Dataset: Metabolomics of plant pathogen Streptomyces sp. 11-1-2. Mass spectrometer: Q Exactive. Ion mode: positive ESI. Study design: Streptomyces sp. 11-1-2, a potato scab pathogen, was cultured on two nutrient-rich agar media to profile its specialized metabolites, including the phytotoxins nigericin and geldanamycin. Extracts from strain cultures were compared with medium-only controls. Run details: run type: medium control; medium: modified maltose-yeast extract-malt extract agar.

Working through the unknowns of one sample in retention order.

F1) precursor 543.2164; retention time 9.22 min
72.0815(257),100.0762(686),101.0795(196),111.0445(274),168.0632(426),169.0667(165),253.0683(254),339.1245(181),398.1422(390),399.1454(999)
Low-mass fragments fit 111.0445 C6H7O2+, 100.0762 C5H10NO+. Formula: undetermined. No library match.

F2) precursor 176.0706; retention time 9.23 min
91.0548(160) C7H7+ (loss of C3H3NO2),104.0579(189),118.0655(116) C8H8N+ (loss of C2H2O2),119.0494(165) C8H7O+ (loss of C2H3NO),120.0810(273) C8H10N+ (loss of C2O2),132.0808(268) C9H10N+ (loss of CO2),136.0758(588),150.0374(109),150.0915(268),160.0756(999)
Ion formula C10H10NO2+; adduct and structure open. Estimated probability 1.00.

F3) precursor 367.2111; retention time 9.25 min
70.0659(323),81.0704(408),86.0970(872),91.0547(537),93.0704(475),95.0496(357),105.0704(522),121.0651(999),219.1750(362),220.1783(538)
Low-mass fragments fit 121.0651 C8H9O+, 105.0704 C8H9+, 95.0496 C6H7O+, 93.0704 C7H9+, 91.0547 C7H7+, 86.0970 C5H12N+, 81.0704 C6H9+. Commonly read as 91.0547 (benzyl or tropylium), 86.0970 (leucine or isoleucine immonium), though other structures fit. Formula: undetermined. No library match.

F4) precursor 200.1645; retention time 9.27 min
85.0290(453) C4H5O2+ (loss of C7H17N),97.1016(462) C7H13+ (loss of C4H9NO2),107.0859(363) C8H11+ (loss of C3H11NO2),123.0556(301),124.0591(277),125.0963(552) C8H13O+ (loss of C3H9NO),135.0805(238),156.0810(327),170.1176(999) C9H16NO2+ (loss of C2H6),184.0755(257)
Best ion formula, uncertain: C11H22NO2+. Estimated probability 0.86.

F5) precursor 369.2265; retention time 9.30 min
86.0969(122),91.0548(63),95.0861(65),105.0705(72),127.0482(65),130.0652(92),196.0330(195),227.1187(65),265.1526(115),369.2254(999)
Low-mass fragments fit 130.0652 C9H8N+, 105.0705 C8H9+, 95.0861 C7H11+, 91.0548 C7H7+, 86.0969 C5H12N+. Commonly read as 130.0652 (indole methylene), 91.0548 (benzyl or tropylium), 86.0969 (leucine or isoleucine immonium), though other structures fit. Formula: undetermined. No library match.

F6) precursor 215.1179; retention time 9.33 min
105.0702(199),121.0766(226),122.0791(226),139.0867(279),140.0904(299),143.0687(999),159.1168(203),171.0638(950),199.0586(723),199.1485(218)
Best ion formula, uncertain: C13H15N2O+. The call may need more than this one scan. Much of the strong signal is not assigned to this ion.

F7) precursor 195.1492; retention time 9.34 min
70.0658(584) C4H8N+ (loss of C7H11NO),72.0815(972) C4H10N+ (loss of C7H9NO),81.0705(442) C6H9+ (loss of C5H10N2O),95.0861(530) C7H11+ (loss of C4H8N2O),119.0858(451) C9H11+ (loss of C2H8N2O),121.1014(659) C9H13+ (loss of C2H6N2O),133.1013(456) C10H13+ (loss of CH6N2O),156.0556(999),169.1331(450) C9H17N2O+ (loss of C2H2),179.1060(452)
Best ion formula, uncertain: C11H19N2O+. The call may need more than this one scan. Estimated probability 0.84.

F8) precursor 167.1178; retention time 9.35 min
81.0705(974) C6H9+ (loss of C3H6N2O),95.0860(553) C7H11+ (loss of C2H4N2O),109.0652(877) C7H9O+ (loss of C2H6N2),109.1015(400) C8H13+ (loss of CH2N2O),111.0444(360),115.0546(351),123.0807(999) C8H11O+ (loss of CH4N2),123.1171(486),130.0653(361),151.0213(373)
Best ion formula, uncertain: C9H15N2O+. Estimated probability 0.79.

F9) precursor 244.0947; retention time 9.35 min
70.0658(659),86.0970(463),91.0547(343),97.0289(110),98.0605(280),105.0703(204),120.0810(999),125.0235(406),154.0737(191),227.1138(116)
Low-mass fragments fit 125.0235 C6H5O3+, 120.0810 C8H10N+, 105.0703 C8H9+, 98.0605 C5H8NO+, 97.0289 C5H5O2+, 91.0547 C7H7+, 86.0970 C5H12N+, 70.0658 C4H8N+. Commonly read as 120.0810 (phenylalanine immonium), 91.0547 (benzyl or tropylium), 86.0970 (leucine or isoleucine immonium), though other structures fit. Formula: undetermined. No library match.

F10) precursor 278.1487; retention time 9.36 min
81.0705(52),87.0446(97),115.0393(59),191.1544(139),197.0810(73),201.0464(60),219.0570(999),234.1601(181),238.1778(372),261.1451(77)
Mass differences fit CO2 to 234.1601. Low-mass fragments fit 115.0393 C5H7O3+, 87.0446 C4H7O2+, 81.0705 C6H9+. Formula: undetermined. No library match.

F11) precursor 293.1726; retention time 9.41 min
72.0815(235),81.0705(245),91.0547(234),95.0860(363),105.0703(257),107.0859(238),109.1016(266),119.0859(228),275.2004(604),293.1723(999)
Low-mass fragments fit 109.1016 C8H13+, 107.0859 C8H11+, 95.0860 C7H11+, 91.0547 C7H7+, 81.0705 C6H9+, 72.0815 C4H10N+. Commonly read as 91.0547 (benzyl or tropylium), though other structures fit. Formula: undetermined. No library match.

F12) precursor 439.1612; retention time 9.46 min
107.0495(114) C7H7O+,130.0652(84) C9H8N+,150.0914(80) C9H12NO+,159.0553(114) C9H7N2O+,160.0756(88) C10H10NO+,188.0706(248) C11H10NO2+,219.1128(394) C12H15N2O2+,247.1076(999) C13H15N2O3+ (loss of C9H8N2O3),362.1134(126) C20H16N3O4+ (loss of C2H7NO2),421.1505(318) C22H21N4O5+ (loss of H2O)
Tentatively O-thaxtomin A, CN1C(=O)C(O)(Cc2ccccc2O)N(C)C(=O)C1Cc1c[nH]c2cccc([N+](=O)[O-])c12 or a related isomer (C22H22N4O6, [M+H]+). Likely class: Carboxylic acids and derivatives. Estimated probability 0.51.

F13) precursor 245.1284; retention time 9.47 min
70.0658(365) C4H8N+ (loss of C10H9NO2),86.0970(591) C5H12N+ (loss of C9H5NO2),91.0548(348) C7H7+ (loss of C7H10N2O2),121.0651(688) C8H9O+ (loss of C6H8N2O),121.0843(389),200.0587(941),200.1069(938) C13H14NO+ (loss of CH3NO),210.0547(377),228.0662(389),228.1004(999)
Best ion formula, uncertain: C14H17N2O2+. Estimated probability 0.77.

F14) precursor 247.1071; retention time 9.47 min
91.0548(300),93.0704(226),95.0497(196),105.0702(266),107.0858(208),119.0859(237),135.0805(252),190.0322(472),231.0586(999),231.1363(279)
Low-mass fragments fit 135.0805 C9H11O+, 119.0859 C9H11+, 107.0858 C8H11+, 105.0702 C8H9+, 95.0497 C6H7O+, 93.0704 C7H9+, 91.0548 C7H7+. Commonly read as 91.0548 (benzyl or tropylium), though other structures fit. Formula: undetermined. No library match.

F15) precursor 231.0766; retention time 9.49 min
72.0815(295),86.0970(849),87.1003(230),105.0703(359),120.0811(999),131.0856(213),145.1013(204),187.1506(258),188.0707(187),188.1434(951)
Mass differences fit HNCO to 188.0707. Low-mass fragments fit 131.0856 C10H11+, 120.0811 C8H10N+, 105.0703 C8H9+, 72.0815 C4H10N+. Commonly read as 120.0811 (phenylalanine immonium), though other structures fit. Formula: undetermined. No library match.

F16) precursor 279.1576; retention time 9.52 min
81.0705(96) C6H9+ (loss of C10H14O4),83.0133(101) C4H3O2+ (loss of C12H20O2),83.0861(100) C6H11+ (loss of C10H12O4),95.0860(108) C7H11+ (loss of C9H12O4),141.0546(142) C7H9O3+ (loss of C9H14O),169.0860(416) C9H13O3+ (loss of C7H10O),197.0809(660) C10H13O4+ (loss of C6H10),219.0570(999),221.1147(116),279.1544(542)
Likely formula C16H22O4 ([M+H]+, ion C16H23O4+). Estimated probability 0.77.

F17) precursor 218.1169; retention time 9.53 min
81.0705(330) C6H9+ (loss of C7H7NO2),95.0860(366) C7H11+ (loss of C6H5NO2),105.0703(999) C8H9+ (loss of C5H7NO2),119.0858(433) C9H11+ (loss of C4H5NO2),131.0856(365) C10H11+ (loss of C3H5NO2),145.1012(556) C11H13+ (loss of C2H3NO2),159.1168(533) C12H15+ (loss of CHNO2),161.1325(416),201.1638(596),203.1431(531)
Best ion formula, uncertain: C13H16NO2+. Estimated probability 0.80.

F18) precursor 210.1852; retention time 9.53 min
81.0704(269) C6H9+ (loss of C7H15NO),95.0859(999) C7H11+ (loss of C6H13NO),100.0397(81),109.1015(366) C8H13+ (loss of C5H11NO),151.1481(125) C11H19+ (loss of C2H5NO),168.1746(234) C11H22N+ (loss of C2H2O),182.1538(84) C11H20NO+ (loss of C2H4),192.0477(268),193.1223(112),210.1850(373) precursor
Likely formula C13H23NO ([M+H]+, ion C13H24NO+). Estimated probability 0.82.
Possible structures for C13H23NO [M+H]+ (probability): N-[(2E,4E)-undeca-2,4-dienyl]acetamide, CCCCCCC=CC=CCNC(C)=O: 47%; something else: 53%

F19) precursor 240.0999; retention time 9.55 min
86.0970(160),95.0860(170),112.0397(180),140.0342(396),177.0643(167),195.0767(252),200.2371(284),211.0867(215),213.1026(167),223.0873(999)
Best ion formula, uncertain: C13H15NNaO2+. This ion alone may not settle the call. Much of the strong signal is not assigned to this ion.

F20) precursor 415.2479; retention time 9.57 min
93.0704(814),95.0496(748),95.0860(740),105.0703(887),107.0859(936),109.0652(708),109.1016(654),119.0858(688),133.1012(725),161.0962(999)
Low-mass fragments fit 133.1012 C10H13+, 119.0858 C9H11+, 109.1016 C8H13+, 109.0652 C7H9O+, 107.0859 C8H11+, 105.0703 C8H9+, 95.0860 C7H11+, 95.0496 C6H7O+, 93.0704 C7H9+. Formula: undetermined. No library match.

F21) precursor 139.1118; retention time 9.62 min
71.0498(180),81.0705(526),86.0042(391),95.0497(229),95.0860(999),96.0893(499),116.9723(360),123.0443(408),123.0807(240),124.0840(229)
Mass differences fit C5H8 to 71.0498. Low-mass fragments fit 123.0807 C8H11O+, 95.0860 C7H11+, 95.0497 C6H7O+, 81.0705 C6H9+, 71.0498 C4H7O+. Formula: undetermined. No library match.

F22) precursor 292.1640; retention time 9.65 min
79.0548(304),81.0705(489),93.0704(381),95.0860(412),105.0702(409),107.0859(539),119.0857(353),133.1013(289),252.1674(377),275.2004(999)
Low-mass fragments fit 133.1013 C10H13+, 119.0857 C9H11+, 107.0859 C8H11+, 105.0702 C8H9+, 95.0860 C7H11+, 93.0704 C7H9+, 81.0705 C6H9+, 79.0548 C6H7+. Formula: undetermined. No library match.

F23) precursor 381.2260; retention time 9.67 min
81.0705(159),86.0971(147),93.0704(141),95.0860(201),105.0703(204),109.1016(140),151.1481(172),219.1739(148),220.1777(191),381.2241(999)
Mass differences fit C6H10O5 to 219.1739. Low-mass fragments fit 151.1481 C11H19+, 109.1016 C8H13+, 105.0703 C8H9+, 95.0860 C7H11+, 93.0704 C7H9+, 86.0971 C5H12N+, 81.0705 C6H9+. Commonly read as 86.0971 (leucine or isoleucine immonium), though other structures fit. Formula: undetermined. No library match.

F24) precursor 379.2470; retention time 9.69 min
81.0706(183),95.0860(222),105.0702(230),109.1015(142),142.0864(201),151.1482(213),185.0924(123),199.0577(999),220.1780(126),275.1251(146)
Low-mass fragments fit 151.1482 C11H19+, 142.0864 C7H12NO2+, 109.1015 C8H13+, 105.0702 C8H9+, 95.0860 C7H11+, 81.0706 C6H9+. Formula: undetermined. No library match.

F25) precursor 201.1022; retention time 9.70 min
81.0705(622) C6H9+ (loss of C6H4N2O),95.0860(935),105.0702(804) C8H9+ (loss of C4H4N2O),107.0859(524) C8H11+ (loss of C4H2N2O),109.1015(536),119.0858(771) C9H11+ (loss of C3H2N2O),120.0446(538) C7H6NO+ (loss of C5H7N),133.1012(639) C10H13+ (loss of C2N2O),147.1168(999),186.0549(758)
Ion formula C12H13N2O+; adduct and structure open. This ion alone may not settle the call. Estimated probability 0.96.

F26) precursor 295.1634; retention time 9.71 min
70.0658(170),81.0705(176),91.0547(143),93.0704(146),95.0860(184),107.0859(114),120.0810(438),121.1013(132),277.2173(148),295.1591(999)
Low-mass fragments fit 121.1013 C9H13+, 107.0859 C8H11+, 95.0860 C7H11+, 93.0704 C7H9+, 91.0547 C7H7+, 81.0705 C6H9+, 70.0658 C4H8N+. Commonly read as 91.0547 (benzyl or tropylium), 70.0658 (proline immonium), though other structures fit. Formula: undetermined. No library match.

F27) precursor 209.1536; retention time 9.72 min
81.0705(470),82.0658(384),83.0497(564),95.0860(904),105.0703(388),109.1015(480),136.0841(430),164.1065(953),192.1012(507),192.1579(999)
Low-mass fragments fit 109.1015 C8H13+, 105.0703 C8H9+, 95.0860 C7H11+, 83.0497 C5H7O+, 81.0705 C6H9+. Formula: undetermined. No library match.

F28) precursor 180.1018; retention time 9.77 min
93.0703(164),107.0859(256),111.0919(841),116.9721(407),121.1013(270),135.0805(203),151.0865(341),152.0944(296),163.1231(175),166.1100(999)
Best ion formula, uncertain: C10H14NO2+. Much of the strong signal is not assigned to this ion.

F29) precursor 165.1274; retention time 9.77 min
81.0705(331) C6H9+ (loss of C5H8O),84.9603(999),93.0704(450) C7H9+ (loss of C4H8O),95.0860(330) C7H11+ (loss of C4H6O),102.9707(331),107.0859(668) C8H11+ (loss of C3H6O),109.1016(289) C8H13+ (loss of C3H4O),120.9811(257),121.1014(421) C9H13+ (loss of C2H4O),149.1326(440)
Ion formula C11H17O+; adduct and structure open. Estimated probability 1.00.

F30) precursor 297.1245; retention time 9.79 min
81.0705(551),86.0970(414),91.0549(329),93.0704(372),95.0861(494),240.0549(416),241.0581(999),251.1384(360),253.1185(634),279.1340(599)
Low-mass fragments fit 95.0861 C7H11+, 93.0704 C7H9+, 91.0549 C7H7+, 86.0970 C5H12N+, 81.0705 C6H9+. Commonly read as 91.0549 (benzyl or tropylium), 86.0970 (leucine or isoleucine immonium), though other structures fit. Formula: undetermined. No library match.

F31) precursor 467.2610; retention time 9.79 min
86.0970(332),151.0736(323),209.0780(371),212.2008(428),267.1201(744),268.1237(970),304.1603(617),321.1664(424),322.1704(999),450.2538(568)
Low-mass fragments fit 86.0970 C5H12N+. Commonly read as 86.0970 (leucine or isoleucine immonium), though other structures fit. Formula: undetermined. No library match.

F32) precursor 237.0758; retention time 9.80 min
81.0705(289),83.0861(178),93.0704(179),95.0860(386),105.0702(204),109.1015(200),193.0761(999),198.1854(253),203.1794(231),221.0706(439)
Ion formula C12H13O5+; adduct and structure open. This ion alone may not settle the call. Much of the strong signal is not assigned to this ion.

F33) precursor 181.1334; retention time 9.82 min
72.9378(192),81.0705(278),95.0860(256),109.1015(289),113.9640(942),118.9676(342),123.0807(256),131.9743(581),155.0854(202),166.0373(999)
Best ion formula, uncertain: C10H17N2O+. The call may need more than this one scan. Much of the strong signal is not assigned to this ion.

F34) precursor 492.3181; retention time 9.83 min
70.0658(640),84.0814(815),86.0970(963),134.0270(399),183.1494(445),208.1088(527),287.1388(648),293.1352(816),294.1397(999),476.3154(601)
Low-mass fragments fit 86.0970 C5H12N+, 84.0814 C5H10N+. Commonly read as 86.0970 (leucine or isoleucine immonium), 84.0814 (lysine or pipecolate immonium), though other structures fit. Formula: undetermined. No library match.
